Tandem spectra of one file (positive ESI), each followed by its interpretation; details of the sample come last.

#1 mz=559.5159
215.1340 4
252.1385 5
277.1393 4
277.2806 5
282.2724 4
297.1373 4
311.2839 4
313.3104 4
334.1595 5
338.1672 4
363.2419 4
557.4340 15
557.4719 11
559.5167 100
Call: Ion formula C34H68N2NaO2+; adduct and structure open. Another ion of the same compound would help confirm this. Eluted at 600 s.

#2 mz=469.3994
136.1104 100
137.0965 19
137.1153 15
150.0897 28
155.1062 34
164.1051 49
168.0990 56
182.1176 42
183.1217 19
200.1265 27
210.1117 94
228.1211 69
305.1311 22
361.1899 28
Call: Ranked ion formulas (unconfirmed): C27H53N2O4+ 0.50. Top candidate: [M+H]+ of C27H52N2O4. Assuming C27H53N2O4+: fragments: 228.1211 C11H18NO4+, 210.1117 C11H16NO3+, 200.1265 C10H18NO3+, 164.1051 C10H14NO+, 155.1062 C9H15O2+, 150.0897 C9H12NO+, 136.1104 C9H14N+. Eluted at 585 s.

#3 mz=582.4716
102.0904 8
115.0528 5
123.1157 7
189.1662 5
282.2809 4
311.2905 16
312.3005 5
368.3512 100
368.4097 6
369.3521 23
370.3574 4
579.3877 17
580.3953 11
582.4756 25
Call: Tentative composition C34H64NO6+. This scan alone may not settle the call. (p = 0.89). Eluted at 595 s.
Peak assignments: m/z 102.0904 C5H12NO+; m/z 115.0528 C9H7+; m/z 123.1157 C9H15+; m/z 368.3512 C23H46NO2+; m/z 582.4756 C34H64NO6+ (precursor)

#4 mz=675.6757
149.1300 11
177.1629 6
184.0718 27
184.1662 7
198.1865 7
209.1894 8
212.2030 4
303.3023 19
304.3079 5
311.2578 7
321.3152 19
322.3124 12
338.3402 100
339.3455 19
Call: Tentative composition C44H87N2O2+. (p = 0.69). Eluted at 592 s.
Peak assignments: m/z 177.1629 C13H21+; m/z 209.1894 C14H25O+; m/z 303.3023 C22H39+; m/z 338.3402 C22H44NO+

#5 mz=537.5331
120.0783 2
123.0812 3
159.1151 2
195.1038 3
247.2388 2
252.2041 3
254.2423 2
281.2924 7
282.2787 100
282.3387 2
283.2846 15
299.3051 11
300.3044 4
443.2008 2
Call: Ion formula C34H69N2O2+; adduct and structure open. This scan alone may not settle the call. Eluted at 600 s.

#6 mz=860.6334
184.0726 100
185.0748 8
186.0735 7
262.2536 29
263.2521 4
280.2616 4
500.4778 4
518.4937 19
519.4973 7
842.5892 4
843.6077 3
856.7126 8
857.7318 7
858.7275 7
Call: Tentatively the lipid PS 41:1 (C47H90NO10P, [M+H]+). (p = 0.58). Eluted at 590 s.

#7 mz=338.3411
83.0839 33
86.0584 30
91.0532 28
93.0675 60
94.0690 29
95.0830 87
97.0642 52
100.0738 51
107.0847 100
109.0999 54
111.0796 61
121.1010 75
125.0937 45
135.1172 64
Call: Ion formula C22H44NO+; adduct and structure open. This scan alone may not settle the call. Some main peaks are unassigned, so the spectrum may be mixed. Eluted at 590 s.

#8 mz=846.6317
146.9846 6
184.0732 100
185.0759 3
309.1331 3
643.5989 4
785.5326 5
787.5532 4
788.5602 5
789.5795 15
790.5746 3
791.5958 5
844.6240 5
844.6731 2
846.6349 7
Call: Tentative composition C50H89NO7P+. This scan alone may not settle the call. Eluted at 598 s.

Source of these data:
Organism or sample type: Homo sapiens
Mass spectrometer: maXis
Study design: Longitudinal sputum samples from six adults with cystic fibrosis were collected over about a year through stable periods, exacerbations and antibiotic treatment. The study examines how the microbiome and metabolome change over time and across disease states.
Extract: ethyl acetate and methanol
Method: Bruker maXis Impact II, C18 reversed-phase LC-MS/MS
Material: sputum
Clinical group: cystic fibrosis
Dataset: Longitudinal CF Sputum Samples
